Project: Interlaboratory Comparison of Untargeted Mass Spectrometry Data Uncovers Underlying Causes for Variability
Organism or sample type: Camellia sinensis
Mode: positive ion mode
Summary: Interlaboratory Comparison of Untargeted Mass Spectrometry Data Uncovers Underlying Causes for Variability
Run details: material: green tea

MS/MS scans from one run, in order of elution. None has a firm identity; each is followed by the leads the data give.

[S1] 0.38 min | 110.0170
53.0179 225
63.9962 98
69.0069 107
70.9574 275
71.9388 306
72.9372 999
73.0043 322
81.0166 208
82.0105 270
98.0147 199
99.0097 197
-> Likely inorganic or metal-containing ion. Estimated probability 0.80.

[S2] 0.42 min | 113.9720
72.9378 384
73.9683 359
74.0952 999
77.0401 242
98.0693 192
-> Likely inorganic or metal-containing ion. A better scan would help confirm this. Estimated probability 0.72.

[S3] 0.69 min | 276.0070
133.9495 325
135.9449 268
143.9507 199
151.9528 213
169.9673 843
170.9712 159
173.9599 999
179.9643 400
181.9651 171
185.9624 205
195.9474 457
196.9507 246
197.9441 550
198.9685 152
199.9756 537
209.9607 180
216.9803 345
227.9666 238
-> Likely inorganic or metal-containing ion. Estimated probability 0.65.
